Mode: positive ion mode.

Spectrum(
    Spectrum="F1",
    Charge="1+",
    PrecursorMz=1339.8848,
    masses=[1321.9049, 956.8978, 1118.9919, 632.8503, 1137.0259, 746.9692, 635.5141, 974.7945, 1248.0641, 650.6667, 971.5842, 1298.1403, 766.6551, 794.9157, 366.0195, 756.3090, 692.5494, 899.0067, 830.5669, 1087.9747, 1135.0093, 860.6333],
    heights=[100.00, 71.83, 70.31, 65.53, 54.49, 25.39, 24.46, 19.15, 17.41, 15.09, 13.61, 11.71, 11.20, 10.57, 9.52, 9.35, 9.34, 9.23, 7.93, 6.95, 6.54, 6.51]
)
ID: Ion formula probably C68H127N2O23+. Another ion of the same compound would help confirm this. Some main peaks are unassigned, so the spectrum may be mixed. Eluted at 3633 s.

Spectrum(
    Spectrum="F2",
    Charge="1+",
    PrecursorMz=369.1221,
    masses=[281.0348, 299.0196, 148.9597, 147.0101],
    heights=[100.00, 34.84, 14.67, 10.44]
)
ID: Reads as siloxane background ion. This scan alone may not settle the call. Confidence 0.93. Eluted at 3533 s.

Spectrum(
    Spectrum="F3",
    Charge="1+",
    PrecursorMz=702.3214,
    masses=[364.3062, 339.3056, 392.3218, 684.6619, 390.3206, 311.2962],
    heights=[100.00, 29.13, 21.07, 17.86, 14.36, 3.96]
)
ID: Formula candidates: C39H48N3O7S+ (77% of fragment height). Eluted at 3555 s.

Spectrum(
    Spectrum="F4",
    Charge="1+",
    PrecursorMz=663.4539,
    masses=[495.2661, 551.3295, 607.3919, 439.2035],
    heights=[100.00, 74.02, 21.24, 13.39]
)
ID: [M+H]+ of C42H63O4P, probably Tris(2,4-di-tert-butylphenyl)phosphate, CC(C)(C)c1ccc(OP(=O)(Oc2ccc(C(C)(C)C)cc2C(C)(C)C)Oc2ccc(C(C)(C)C)cc2C(C)(C)C)c(C(C)(C)C)c1. Confidence 0.80. Eluted at 3575 s.
Annotated peaks: 607.3919 = C38H56O4P+ loss of C4H8; 551.3295 = C34H48O4P+; 495.2661 = C30H40O4P+; 439.2035 = C26H32O4P+
Possible structures for C42H63O4P [M+H]+ (probability): 0.80 Tris(2,4-di-tert-butylphenyl)phosphate, CC(C)(C)c1ccc(OP(=O)(Oc2ccc(C(C)(C)C)cc2C(C)(C)C)Oc2ccc(C(C)(C)C)cc2C(C)(C)C)c(C(C)(C)C)c1; 0.04 tris(3,5-ditert-butylphenyl) phosphate, CC(C)(C)c1cc(OP(=O)(Oc2cc(C(C)(C)C)cc(C(C)(C)C)c2)Oc2cc(C(C)(C)C)cc(C(C)(C)C)c2)cc(C(C)(C)C)c1; 0.16 something else

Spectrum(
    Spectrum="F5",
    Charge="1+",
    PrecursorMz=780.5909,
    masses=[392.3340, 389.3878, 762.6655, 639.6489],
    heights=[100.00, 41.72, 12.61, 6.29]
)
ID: Ion formula probably C45H83NO7P+. This scan alone may not settle the call. Eluted at 3659 s.

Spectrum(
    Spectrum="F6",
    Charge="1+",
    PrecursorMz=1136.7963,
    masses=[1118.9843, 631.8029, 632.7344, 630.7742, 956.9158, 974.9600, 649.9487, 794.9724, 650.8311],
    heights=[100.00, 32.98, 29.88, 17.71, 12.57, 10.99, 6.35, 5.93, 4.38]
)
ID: Ion formula probably C60H112NO18+. The selected precursor is its M+2 isotope peak. Eluted at 3539 s.

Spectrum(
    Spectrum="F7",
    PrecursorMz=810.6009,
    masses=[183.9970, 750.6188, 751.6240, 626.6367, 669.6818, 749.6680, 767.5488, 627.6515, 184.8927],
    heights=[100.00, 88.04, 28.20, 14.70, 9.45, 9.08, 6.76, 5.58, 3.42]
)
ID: Ion formula probably C46H85NO8P+. Some main peaks are unassigned, so the spectrum may be mixed. Eluted at 3577 s.

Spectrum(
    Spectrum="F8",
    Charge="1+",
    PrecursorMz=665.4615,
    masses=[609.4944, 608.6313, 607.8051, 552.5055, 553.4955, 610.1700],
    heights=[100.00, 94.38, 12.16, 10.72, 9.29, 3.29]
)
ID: Ion formula probably C42H64O4P+. The selected precursor is its M+2 isotope peak. Eluted at 3608 s.

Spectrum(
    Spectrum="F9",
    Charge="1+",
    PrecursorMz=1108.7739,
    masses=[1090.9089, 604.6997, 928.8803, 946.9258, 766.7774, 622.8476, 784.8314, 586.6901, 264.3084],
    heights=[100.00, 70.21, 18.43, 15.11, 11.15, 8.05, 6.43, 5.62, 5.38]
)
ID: Ion formula probably C58H110NO18+. This scan alone may not settle the call. Some main peaks are unassigned, so the spectrum may be mixed. Eluted at 3535 s.

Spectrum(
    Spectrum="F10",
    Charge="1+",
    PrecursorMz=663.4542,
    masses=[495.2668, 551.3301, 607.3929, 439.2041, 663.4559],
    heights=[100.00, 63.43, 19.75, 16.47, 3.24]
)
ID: [M+H]+ of C42H63O4P, probably Tris(2,4-di-tert-butylphenyl)phosphate, CC(C)(C)c1ccc(OP(=O)(Oc2ccc(C(C)(C)C)cc2C(C)(C)C)Oc2ccc(C(C)(C)C)cc2C(C)(C)C)c(C(C)(C)C)c1. Confidence 0.80. Eluted at 3642 s.
Annotated peaks: 663.4559 = precursor; 607.3929 = C38H56O4P+ loss of C4H8; 551.3301 = C34H48O4P+; 495.2668 = C30H40O4P+; 439.2041 = C26H32O4P+
Possible structures for C42H63O4P [M+H]+ (probability): 0.80 Tris(2,4-di-tert-butylphenyl)phosphate, CC(C)(C)c1ccc(OP(=O)(Oc2ccc(C(C)(C)C)cc2C(C)(C)C)Oc2ccc(C(C)(C)C)cc2C(C)(C)C)c(C(C)(C)C)c1; 0.04 tris(3,5-ditert-butylphenyl) phosphate, CC(C)(C)c1cc(OP(=O)(Oc2cc(C(C)(C)C)cc(C(C)(C)C)c2)Oc2cc(C(C)(C)C)cc(C(C)(C)C)c2)cc(C(C)(C)C)c1; 0.16 something else

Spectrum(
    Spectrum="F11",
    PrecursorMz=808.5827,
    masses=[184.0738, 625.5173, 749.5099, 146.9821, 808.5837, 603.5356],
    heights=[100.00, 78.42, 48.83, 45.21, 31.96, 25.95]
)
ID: Ion formula probably C44H84NNaO8P+. This scan alone may not settle the call. Confidence 0.72. Eluted at 3535 s.
Annotated peaks: 808.5837 = precursor; 749.5099 = C41H75NaO8P+ loss of C3H9N; 146.9821 = C2H5NaO4P+

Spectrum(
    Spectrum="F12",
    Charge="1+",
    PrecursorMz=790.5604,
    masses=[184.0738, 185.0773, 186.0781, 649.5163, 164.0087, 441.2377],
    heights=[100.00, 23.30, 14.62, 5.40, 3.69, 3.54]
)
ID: A weak lead: PS 36:1, C42H80NO10P, [M+H]+. The call may need more than this one scan. Confidence 0.57. Eluted at 3612 s.
Annotated peaks: 649.5163 = C36H74O7P+; 184.0738 = C5H15NO4P+

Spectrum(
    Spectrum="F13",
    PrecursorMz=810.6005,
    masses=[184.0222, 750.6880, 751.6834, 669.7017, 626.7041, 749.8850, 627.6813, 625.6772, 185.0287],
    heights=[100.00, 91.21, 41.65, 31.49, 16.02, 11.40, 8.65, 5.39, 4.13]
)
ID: Ion formula probably C46H85NO8P+. Some main peaks are unassigned, so the spectrum may be mixed. Eluted at 3642 s.

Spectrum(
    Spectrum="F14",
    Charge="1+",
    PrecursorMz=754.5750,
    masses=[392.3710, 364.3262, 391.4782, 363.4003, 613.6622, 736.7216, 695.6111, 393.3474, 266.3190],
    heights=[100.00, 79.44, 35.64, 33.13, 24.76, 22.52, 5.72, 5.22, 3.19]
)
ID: Composition C43H81NO7P+; not identified further. This scan alone may not settle the call. Some main peaks are unassigned, so the spectrum may be mixed. Eluted at 3607 s.

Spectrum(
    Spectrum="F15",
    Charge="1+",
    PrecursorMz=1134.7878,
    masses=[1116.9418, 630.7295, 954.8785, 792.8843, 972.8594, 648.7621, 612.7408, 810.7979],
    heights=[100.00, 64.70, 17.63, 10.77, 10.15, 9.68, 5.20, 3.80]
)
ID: Ion formula probably C60H112NO18+. This scan alone may not settle the call. Some main peaks are unassigned, so the spectrum may be mixed. Eluted at 3530 s.

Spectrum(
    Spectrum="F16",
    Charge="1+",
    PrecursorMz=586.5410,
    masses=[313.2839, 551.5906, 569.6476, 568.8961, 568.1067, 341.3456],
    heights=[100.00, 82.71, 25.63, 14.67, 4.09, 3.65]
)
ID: Ion formula probably C35H72NO5+. This scan alone may not settle the call. Some main peaks are unassigned, so the spectrum may be mixed. Eluted at 3660 s.

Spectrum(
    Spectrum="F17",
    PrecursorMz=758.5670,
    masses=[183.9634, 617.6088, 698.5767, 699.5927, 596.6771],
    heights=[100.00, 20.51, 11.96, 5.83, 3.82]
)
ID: Ion formula probably C42H81NO8P+. This scan alone may not settle the call. Eluted at 3564 s.

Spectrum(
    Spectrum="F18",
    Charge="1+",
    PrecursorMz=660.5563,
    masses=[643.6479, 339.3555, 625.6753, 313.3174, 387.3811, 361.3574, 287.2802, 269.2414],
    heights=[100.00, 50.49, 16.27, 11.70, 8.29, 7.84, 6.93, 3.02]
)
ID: Composition C41H74NO5+; not identified further. This scan alone may not settle the call. Some main peaks are unassigned, so the spectrum may be mixed. Eluted at 3550 s.

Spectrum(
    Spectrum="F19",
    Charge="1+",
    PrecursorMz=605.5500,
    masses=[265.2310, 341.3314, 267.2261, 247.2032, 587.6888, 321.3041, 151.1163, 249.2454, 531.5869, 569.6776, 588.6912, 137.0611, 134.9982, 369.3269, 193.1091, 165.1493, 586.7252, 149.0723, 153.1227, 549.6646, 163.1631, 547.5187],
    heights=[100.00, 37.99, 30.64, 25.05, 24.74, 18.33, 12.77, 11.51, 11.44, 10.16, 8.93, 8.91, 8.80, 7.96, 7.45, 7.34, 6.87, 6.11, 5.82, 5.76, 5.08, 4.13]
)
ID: Composition C39H73O4+; not identified further. This scan alone may not settle the call. Some main peaks are unassigned, so the spectrum may be mixed. Eluted at 3628 s.

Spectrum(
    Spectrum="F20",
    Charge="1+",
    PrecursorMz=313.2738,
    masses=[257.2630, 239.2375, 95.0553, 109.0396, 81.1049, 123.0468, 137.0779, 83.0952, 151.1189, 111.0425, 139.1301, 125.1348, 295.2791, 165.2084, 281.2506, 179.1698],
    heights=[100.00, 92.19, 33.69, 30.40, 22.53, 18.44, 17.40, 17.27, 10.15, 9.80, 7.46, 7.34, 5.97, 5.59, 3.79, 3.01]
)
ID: Ion formula probably C19H37O3+. Some main peaks are unassigned, so the spectrum may be mixed. Eluted at 3662 s.

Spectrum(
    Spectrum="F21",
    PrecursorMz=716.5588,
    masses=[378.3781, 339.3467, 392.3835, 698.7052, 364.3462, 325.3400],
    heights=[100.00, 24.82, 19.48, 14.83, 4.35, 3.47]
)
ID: Composition C40H79NO7P+; not identified further. This scan alone may not settle the call. Some main peaks are unassigned, so the spectrum may be mixed. Eluted at 3596 s.

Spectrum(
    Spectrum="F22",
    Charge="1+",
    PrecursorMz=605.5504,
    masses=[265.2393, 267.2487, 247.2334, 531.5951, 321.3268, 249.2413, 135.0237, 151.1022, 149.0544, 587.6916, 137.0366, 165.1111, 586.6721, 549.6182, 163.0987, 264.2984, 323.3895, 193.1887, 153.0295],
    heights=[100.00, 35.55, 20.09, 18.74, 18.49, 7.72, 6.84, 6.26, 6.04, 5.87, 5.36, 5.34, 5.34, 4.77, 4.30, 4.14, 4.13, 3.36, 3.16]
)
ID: Ion formula probably C39H73O4+. This scan alone may not settle the call. Some main peaks are unassigned, so the spectrum may be mixed. Eluted at 3562 s.

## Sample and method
Organism or sample type: Homo sapiens
Instrument: LTQ Orbitrap Velos
Study design: Primary human lung fibroblasts were infected with recombinant MERS coronavirus (icMERS-CoV) or mock-infected, and cells were collected over a 0 to 48 h time course for lipidomics. The design compares infected with time-matched mock cells, with five replicates per condition.
Preparation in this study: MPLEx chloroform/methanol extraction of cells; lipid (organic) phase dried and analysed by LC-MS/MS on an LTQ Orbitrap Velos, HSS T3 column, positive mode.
Run details: treatment: mock infection (no virus); material: primary lung fibroblasts; time: 24 h; method: lipidomics LC-MS/MS, positive mode, HSS T3, LTQ Orbitrap Velos
Data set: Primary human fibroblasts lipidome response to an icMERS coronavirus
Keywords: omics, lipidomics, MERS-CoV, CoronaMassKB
